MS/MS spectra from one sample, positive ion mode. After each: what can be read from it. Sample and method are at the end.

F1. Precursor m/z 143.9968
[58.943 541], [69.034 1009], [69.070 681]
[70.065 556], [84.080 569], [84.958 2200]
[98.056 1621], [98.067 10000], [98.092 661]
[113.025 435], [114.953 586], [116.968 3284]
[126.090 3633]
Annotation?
Low-mass fragments fit 69.034 C4H5O+. No formula scored well. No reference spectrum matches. RT 400 s.

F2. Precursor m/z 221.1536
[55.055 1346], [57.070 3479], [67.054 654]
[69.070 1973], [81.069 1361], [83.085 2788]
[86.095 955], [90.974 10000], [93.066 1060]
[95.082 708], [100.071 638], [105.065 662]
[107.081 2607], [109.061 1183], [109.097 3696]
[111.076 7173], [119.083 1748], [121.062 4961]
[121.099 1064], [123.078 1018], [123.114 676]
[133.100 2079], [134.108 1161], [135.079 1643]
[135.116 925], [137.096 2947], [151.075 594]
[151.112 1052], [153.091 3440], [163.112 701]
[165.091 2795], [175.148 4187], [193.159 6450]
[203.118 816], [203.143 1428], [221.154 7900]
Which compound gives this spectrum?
Likely formula C14H20O2 ([M+H]+, ion C14H21O2+). (p = 0.78). RT 399 s.
Annotated peaks: m/z 221.154 C14H21O2+ (precursor); m/z 203.143 C14H19O+ (H2O lost); m/z 193.159 C13H21O+ (CO lost); m/z 175.148 C13H19+ (CH2O2 lost); m/z 165.091 C10H13O2+ (C4H8 lost); m/z 163.112 C11H15O+ (C3H6O lost); m/z 153.091 C9H13O2+ (C5H8 lost); m/z 151.112 C10H15O+ (C4H6O lost); m/z 151.075 C9H11O2+ (C5H10 lost); m/z 137.096 C9H13O+ (C5H8O lost); m/z 135.116 C10H15+ (C4H6O2 lost); m/z 135.079 C9H11O+ (C5H10O lost); m/z 134.108 C10H14+•; m/z 133.100 C10H13+ (C4H8O2 lost); m/z 83.085 C6H11+ (C8H10O2 lost); m/z 81.069 C6H9+ (C8H12O2 lost); m/z 69.070 C5H9+ (C9H12O2 lost); m/z 67.054 C5H7+ (C9H14O2 lost); m/z 57.070 C4H9+ (C10H12O2 lost); m/z 55.055 C4H7+ (C10H14O2 lost)
Ranked candidates for C14H20O2 [M+H]+: 22% 2,6-Di-tert-butyl-1,4-benzoquinone, CC(C)(C)C1=CC(=O)C=C(C(C)(C)C)C1=O; 7% 3,5-Di-tert-butyl-o-benzoquinone, CC(C)(C)C1=CC(=O)C(=O)C(C(C)(C)C)=C1; 5% CC(C)(C)C1=CC(=O)C(C(C)(C)C)=CC1=O; 66% none of these

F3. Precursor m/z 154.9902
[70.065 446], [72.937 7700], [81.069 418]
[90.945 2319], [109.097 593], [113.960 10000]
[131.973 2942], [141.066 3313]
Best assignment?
Likely inorganic or metal-containing ion. (p = 0.80). RT 400 s.

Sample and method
Sample origin: Caenorhabditis elegans
Instrument: Q Exactive HF
Material: spent medium (exo-metabolome)
Genotype: cest-33 mutant
Method: positive ion mode
Title: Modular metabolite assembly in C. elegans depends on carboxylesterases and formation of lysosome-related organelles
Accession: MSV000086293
